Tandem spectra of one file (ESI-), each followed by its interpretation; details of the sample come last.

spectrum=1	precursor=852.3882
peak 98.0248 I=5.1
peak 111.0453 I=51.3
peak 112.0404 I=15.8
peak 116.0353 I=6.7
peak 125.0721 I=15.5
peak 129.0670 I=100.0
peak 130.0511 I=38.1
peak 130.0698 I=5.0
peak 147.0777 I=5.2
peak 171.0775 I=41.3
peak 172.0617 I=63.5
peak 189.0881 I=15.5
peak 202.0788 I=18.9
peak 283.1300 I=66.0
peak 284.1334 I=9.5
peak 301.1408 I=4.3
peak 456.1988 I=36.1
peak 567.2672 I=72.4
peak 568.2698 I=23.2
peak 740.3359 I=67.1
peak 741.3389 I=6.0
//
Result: Small ions: 172.0617 C7H10NO4-, 171.0775 C7H11N2O3-, 147.0777 C5H11N2O3-, 130.0511 C5H8NO3-, 129.0670 C5H9N2O2-, 125.0721 C6H9N2O-, 116.0353 C4H6NO3-, 112.0404 C5H6NO2-, 111.0453 C6H7O2-, 98.0248 C4H4NO2-.

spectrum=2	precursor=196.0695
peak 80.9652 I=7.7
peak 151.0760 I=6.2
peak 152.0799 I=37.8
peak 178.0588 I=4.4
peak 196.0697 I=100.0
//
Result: Ion formula C10H11O4-; adduct and structure open. The selected precursor is its M+1 isotope peak.

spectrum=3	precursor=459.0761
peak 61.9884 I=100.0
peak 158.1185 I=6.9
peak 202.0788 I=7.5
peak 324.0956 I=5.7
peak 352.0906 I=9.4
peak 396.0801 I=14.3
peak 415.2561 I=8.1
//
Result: Small ions: 158.1185 C8H16NO2-.

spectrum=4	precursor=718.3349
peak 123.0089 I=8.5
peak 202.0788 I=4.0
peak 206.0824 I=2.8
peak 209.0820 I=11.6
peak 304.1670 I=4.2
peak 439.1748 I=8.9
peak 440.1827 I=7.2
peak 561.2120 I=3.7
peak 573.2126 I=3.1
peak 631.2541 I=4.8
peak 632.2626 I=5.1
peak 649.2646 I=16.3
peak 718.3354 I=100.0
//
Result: Tentative formulas, best first: C40H52N3O5S2- 0.50. If right, neutral C40H53N3O5S2, [M-H]-. Assuming C40H52N3O5S2-: peaks explained: 632.2626 C35H42N3O4S2-, 440.1827 C24H30N3OS2-, 439.1748 C29H27O2S-, 304.1670 C16H22N3O3-, 209.0820 C11H13O4-, 206.0824 C11H12NO3-.

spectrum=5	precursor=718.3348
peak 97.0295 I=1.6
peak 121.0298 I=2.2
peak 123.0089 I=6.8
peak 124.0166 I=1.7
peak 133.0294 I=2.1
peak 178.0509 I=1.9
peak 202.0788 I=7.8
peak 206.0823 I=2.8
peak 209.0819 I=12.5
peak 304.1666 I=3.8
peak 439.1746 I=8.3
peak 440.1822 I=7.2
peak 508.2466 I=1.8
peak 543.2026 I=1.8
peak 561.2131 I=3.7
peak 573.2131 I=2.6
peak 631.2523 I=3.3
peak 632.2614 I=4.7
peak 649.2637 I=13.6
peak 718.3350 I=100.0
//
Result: Small ions: 97.0295 C5H5O2-. Tentative formulas, best first: C39H48N3O10- 0.19.

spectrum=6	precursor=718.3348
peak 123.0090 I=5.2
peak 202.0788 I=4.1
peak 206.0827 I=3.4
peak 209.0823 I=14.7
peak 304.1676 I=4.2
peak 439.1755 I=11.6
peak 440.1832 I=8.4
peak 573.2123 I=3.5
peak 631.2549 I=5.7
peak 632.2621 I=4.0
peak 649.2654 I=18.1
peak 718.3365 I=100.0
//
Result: Tentative formulas, best first: C40H52N3O5S2- 0.51; C37H53NO11P- 0.11. If right, neutral C40H53N3O5S2, [M-H]-. Assuming C40H52N3O5S2-: peaks explained: 632.2621 C35H42N3O4S2-, 631.2549 C37H43O5S2-, 440.1832 C24H30N3OS2-, 304.1676 C16H22N3O3-, 209.0823 C11H13O4-, 206.0827 C11H12NO3-.

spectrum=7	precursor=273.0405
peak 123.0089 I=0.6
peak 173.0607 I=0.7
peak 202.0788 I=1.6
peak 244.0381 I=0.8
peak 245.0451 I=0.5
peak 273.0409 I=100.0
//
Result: Ion formula C14H9O6-; adduct and structure open. Possibly formed in the source. (p = 0.98).
Peaks:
- 173.0607: C11H9O2-
- 244.0381: C13H8O5-•
- 245.0451: C13H9O5-
- 273.0409: precursor

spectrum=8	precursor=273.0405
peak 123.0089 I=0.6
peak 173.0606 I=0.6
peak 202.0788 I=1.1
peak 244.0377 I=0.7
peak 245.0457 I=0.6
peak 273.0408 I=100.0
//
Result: Ion formula C14H9O6-; adduct and structure open. Possibly formed in the source. (p = 0.98).
Peaks:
- 173.0606: C11H9O2-
- 244.0377: C13H8O5-•
- 245.0457: C13H9O5-
- 273.0408: precursor

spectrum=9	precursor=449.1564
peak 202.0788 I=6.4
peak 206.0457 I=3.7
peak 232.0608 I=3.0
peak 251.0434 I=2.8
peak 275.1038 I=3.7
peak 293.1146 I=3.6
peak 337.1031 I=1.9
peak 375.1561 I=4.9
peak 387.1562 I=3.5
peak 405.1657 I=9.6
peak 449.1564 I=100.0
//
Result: Losses from the precursor: CO2 to 405.1657, C2H2O3 to 375.1561.

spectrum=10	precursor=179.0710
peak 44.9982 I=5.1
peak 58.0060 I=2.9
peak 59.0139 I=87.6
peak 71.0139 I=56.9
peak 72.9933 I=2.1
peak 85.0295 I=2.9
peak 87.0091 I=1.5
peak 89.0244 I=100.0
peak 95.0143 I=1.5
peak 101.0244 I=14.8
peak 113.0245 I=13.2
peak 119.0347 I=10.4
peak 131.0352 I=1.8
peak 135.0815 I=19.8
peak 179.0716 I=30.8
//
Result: Best ion formula, uncertain: C10H11O3-. (p = 0.84).
Peaks:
- 44.9982: CHO2-
- 59.0139: C2H3O2-
- 71.0139: C3H3O2-
- 89.0244: C3H5O3-
- 101.0244: C4H5O3-
- 113.0245: C5H5O3-
- 135.0815: C9H11O-
- 179.0716: precursor

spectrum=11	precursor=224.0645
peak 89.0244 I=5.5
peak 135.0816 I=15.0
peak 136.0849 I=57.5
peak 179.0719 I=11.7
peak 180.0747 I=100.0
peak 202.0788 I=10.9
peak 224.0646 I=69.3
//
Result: Ion formula C11H11O5-; adduct and structure open. The selected precursor is its M+1 isotope peak.

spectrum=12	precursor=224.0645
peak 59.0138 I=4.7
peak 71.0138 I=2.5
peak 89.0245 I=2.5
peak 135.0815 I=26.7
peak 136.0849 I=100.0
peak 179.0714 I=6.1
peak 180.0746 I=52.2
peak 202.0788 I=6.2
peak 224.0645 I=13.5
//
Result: Ion formula C11H11O5-; adduct and structure open. The selected precursor is its M+1 isotope peak.

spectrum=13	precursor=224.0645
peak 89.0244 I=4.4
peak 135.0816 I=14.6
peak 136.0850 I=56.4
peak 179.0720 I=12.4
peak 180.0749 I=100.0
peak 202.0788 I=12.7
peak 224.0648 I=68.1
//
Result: Ion formula C11H11O5-; adduct and structure open. The selected precursor is its M+1 isotope peak.

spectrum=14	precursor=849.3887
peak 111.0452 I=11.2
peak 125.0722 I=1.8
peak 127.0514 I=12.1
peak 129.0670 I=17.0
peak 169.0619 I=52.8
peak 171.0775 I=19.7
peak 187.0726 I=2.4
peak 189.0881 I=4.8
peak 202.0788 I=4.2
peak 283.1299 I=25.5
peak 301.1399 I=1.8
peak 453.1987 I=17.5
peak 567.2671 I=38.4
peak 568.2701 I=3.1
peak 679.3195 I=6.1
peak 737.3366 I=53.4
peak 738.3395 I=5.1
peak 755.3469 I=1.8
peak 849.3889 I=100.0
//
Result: Small ions: 171.0775 C7H11N2O3-, 169.0619 C7H9N2O3-, 129.0670 C5H9N2O2-, 127.0514 C5H7N2O2-, 111.0452 C6H7O2-.

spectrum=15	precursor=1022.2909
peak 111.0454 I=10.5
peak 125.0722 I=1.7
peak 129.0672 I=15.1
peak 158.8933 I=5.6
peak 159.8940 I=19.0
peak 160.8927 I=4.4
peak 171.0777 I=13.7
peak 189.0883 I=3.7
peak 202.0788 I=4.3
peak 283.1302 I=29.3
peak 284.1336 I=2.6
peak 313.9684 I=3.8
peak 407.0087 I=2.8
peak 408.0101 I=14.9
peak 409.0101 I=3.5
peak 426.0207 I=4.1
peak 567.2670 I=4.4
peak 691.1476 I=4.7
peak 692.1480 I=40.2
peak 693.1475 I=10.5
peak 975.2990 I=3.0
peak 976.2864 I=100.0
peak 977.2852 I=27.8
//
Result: Losses from the precursor: CH2O2 to 976.2864. Small ions: 171.0777 C7H11N2O3-, 129.0672 C5H9N2O2-, 111.0454 C6H7O2-.

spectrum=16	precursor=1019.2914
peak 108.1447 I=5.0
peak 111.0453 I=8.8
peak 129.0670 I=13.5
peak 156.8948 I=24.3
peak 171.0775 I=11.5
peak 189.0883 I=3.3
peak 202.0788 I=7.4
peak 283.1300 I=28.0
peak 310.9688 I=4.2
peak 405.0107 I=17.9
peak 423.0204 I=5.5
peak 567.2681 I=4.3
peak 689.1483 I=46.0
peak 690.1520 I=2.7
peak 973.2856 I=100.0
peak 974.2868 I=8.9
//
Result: Losses from the precursor: CH2O2 to 973.2856. Small ions: 171.0775 C7H11N2O3-, 129.0670 C5H9N2O2-, 111.0453 C6H7O2-.
